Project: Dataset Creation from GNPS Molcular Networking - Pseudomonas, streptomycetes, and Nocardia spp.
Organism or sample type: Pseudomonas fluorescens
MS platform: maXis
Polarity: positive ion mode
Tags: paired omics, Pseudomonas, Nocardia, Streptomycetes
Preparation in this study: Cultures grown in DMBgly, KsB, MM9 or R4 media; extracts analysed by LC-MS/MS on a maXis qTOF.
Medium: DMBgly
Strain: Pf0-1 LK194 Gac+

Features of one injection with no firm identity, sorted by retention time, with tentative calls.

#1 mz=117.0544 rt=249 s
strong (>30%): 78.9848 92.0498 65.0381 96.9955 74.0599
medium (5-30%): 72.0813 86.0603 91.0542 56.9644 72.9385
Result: Small ions: 65.0381 C5H5+.

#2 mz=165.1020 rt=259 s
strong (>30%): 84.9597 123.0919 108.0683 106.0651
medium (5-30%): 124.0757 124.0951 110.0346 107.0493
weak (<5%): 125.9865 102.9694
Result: Ion C9H13N2O+, likely [M+H]+ of C9H12N2O; structure open.
Possible structures for C9H12N2O [M+H]+ (probability): 0.06 N-(3-amino-4-methylphenyl)acetamide, CC(=O)Nc1ccc(C)c(N)c1; 0.06 N-(5-amino-2-methylphenyl)acetamide, CC(=O)Nc1cc(N)ccc1C; 0.88 none of these
Fragment ions: 106.0651 = C7H8N+ (loss of C2H5NO); 107.0493 = C7H7O+ (loss of C2H6N2); 108.0683 = C6H8N2+•; 123.0919 = C7H11N2+ (loss of C2H2O); 124.0757 = C7H10NO+ (loss of C2H3N)

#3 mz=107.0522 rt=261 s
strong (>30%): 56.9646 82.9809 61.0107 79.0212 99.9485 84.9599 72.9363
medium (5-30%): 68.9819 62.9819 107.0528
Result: Ion C4H11OS+, likely [M+H]+ of C4H10OS; structure open. Much of the strong signal is not assigned to this ion.

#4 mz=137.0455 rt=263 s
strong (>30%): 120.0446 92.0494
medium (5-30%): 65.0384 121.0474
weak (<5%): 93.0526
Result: Ion C5H5N4O+, likely [M+H]+ of C5H4N4O; structure open. Much of the strong signal is not assigned to this ion.

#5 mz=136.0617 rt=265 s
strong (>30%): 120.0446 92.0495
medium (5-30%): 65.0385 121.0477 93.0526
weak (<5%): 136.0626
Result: Tentative composition C5H6N5+. Much of the strong signal is not assigned to this ion.

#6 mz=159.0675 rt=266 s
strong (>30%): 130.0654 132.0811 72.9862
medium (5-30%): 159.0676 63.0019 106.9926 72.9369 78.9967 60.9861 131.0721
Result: Mass differences fit CO to 131.0721. Small ions: 130.0654 C9H8N+. Often a marker: 130.0654 (indole methylene); isomers are possible.

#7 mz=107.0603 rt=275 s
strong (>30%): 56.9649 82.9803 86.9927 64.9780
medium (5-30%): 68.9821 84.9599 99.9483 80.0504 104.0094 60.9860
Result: The ion is C6H7N2+. This ion alone may not settle the call. Much of the strong signal is not assigned to this ion.

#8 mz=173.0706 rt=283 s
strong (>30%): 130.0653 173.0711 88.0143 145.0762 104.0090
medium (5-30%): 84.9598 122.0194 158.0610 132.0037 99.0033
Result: Ion C10H9N2O+, likely [M+H]+ of C10H8N2O; structure open.

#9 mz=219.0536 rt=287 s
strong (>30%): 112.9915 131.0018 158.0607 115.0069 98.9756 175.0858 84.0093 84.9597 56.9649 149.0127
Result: No annotation.

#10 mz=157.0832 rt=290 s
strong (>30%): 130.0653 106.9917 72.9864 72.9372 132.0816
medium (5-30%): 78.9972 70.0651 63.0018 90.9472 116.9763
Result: Not annotated.

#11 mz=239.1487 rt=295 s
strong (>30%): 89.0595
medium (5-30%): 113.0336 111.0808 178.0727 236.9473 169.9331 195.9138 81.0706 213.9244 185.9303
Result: Tentative composition C10H23O6+.
Possible structures for C10H22O6 [M+H]+ (probability): 0.43 pentaethylene glycol, OCCOCCOCCOCCOCCO; 0.04 1,2,5,6-tetramethoxyhexane-3,4-diol, COCC(OC)C(O)C(O)C(COC)OC; 0.53 none of these
Fragment ions: 81.0706 = C6H9+; 89.0595 = C4H9O2+; 111.0808 = C7H11O+

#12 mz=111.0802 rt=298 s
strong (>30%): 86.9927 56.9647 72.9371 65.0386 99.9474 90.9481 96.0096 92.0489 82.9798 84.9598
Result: Tentative composition C7H11O+. Much of the strong signal is not assigned to this ion.

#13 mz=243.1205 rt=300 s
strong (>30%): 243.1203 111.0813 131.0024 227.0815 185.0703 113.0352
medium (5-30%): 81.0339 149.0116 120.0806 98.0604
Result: Small ions: 120.0806 C8H10N+, 98.0604 C5H8NO+. Often a marker: 120.0806 (phenylalanine immonium); isomers are possible.

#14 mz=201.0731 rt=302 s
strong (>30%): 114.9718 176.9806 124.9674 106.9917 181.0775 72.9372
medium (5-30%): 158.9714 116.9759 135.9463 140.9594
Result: Unassigned.

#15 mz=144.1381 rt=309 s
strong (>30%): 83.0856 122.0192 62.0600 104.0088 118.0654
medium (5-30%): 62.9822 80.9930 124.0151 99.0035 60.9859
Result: Ion C8H18NO+, likely [M+H]+ of C8H17NO; structure open. Much of the strong signal is not assigned to this ion.

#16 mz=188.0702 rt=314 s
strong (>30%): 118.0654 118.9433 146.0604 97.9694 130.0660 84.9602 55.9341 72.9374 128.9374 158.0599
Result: The ion is C11H10NO2+. Much of the strong signal is not assigned to this ion.

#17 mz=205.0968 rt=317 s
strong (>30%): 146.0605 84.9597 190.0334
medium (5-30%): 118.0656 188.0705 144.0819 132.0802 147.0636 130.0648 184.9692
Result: Ion C11H13N2O2+, likely [M+H]+ of C11H12N2O2; structure open.
Possible structures for C11H12N2O2 [M+H]+ (probability): 0.34 Tryptophan, NC(Cc1c[nH]c2ccccc12)C(=O)O; 0.66 none of these
Fragment ions: 118.0656 = C8H8N+ (loss of C3H5NO2); 130.0648 = C9H8N+ (loss of C2H5NO2); 132.0802 = C9H10N+ (loss of C2H3NO2); 144.0819 = C10H10N+ (loss of CH3NO2); 146.0605 = C9H8NO+ (loss of C2H5NO); 188.0705 = C11H10NO2+ (loss of NH3)

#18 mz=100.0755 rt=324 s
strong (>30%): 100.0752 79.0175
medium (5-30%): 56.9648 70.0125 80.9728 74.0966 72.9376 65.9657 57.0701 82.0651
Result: Ion C5H10NO+, likely [M+H]+ of C5H9NO; structure open. Much of the strong signal is not assigned to this ion.

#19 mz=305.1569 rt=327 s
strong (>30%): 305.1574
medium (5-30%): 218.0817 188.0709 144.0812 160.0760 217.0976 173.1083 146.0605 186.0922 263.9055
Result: No annotation.

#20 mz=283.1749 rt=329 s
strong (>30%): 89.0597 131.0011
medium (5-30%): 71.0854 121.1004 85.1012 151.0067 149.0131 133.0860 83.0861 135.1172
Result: Tentative composition C12H27O7+. This spectrum alone may not be enough to confirm it.
Possible structures for C12H26O7 [M+H]+ (probability): 0.26 Hexaethylene glycol, OCCOCCOCCOCCOCCOCCO; 0.74 none of these
Fragment ions: 71.0854 = C5H11+; 83.0861 = C6H11+; 85.1012 = C6H13+; 89.0597 = C4H9O2+; 133.0860 = C6H13O3+; 135.1172 = C10H15+

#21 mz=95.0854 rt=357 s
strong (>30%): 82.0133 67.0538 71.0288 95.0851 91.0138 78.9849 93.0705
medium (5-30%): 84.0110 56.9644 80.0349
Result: The ion is C7H11+. A better scan would help confirm this. Much of the strong signal is not assigned to this ion.

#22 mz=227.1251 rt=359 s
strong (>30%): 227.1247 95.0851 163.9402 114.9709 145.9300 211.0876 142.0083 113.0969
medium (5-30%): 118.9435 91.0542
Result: Tentative composition C10H20NaO4+. This spectrum alone may not be enough to confirm it. Much of the strong signal is not assigned to this ion.

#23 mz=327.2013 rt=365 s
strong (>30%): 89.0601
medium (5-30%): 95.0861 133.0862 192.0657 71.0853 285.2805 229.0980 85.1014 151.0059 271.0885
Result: Tentatively heptaethylene glycol, OCCOCCOCCOCCOCCOCCOCCO (C14H30O8, [M+H]+). Much of the strong signal is not assigned to this ion.

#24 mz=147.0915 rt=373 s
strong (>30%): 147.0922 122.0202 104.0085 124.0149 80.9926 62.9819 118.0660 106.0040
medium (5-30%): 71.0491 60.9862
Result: The ion is C9H11N2+. A better scan would help confirm this. Much of the strong signal is not assigned to this ion.

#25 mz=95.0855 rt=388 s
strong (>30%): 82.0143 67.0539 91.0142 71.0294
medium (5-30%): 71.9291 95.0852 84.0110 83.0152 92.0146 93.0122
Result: The ion is C7H11+. This ion alone may not settle the call. Much of the strong signal is not assigned to this ion.

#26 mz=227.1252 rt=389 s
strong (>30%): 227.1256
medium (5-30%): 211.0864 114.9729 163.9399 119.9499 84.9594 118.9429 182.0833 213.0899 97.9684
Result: Not annotated.

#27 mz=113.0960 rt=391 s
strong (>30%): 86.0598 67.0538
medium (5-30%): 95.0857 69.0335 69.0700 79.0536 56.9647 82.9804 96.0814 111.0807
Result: Ion C7H13O+, likely [M+H]+ of C7H12O; structure open. Much of the strong signal is not assigned to this ion.

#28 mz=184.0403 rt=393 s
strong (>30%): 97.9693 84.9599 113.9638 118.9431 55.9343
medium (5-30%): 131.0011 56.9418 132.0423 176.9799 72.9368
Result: Unassigned.

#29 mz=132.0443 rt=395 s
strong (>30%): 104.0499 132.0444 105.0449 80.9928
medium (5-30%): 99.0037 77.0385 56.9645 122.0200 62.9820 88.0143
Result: Tentative composition C8H6NO+. Much of the strong signal is not assigned to this ion.

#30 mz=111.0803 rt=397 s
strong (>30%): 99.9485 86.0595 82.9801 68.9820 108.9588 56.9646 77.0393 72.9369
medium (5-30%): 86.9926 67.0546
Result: The ion is C7H11O+. Much of the strong signal is not assigned to this ion.

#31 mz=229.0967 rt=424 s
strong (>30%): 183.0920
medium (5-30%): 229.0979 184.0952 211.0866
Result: Tentatively CC1=NC(C(=O)O)Cc2c1[nH]c1ccccc21 (C13H12N2O2, [M+H]+).
Possible structures for C13H12N2O2 [M+H]+ (probability): 0.59 CC1=NC(C(=O)O)Cc2c1[nH]c1ccccc21; 0.41 none of these
Fragment ions: 183.0920 = C12H11N2+ (loss of CH2O2); 211.0866 = C13H11N2O+ (loss of H2O); 229.0979 = C13H13N2O2+ (precursor)

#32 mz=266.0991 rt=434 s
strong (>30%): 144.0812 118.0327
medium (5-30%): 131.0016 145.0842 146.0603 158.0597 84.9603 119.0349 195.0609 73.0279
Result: Small ions: 73.0279 C3H5O2+.

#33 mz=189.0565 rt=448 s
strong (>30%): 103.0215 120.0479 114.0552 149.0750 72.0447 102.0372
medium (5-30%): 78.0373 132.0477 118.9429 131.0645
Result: Small ions: 114.0552 C5H8NO2+.

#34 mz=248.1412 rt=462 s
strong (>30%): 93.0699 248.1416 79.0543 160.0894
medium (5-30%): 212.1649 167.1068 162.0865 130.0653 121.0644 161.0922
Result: Mass differences fit HCl to 212.1649. Small ions: 130.0653 C9H8N+, 93.0699 C7H9+, 79.0543 C6H7+.
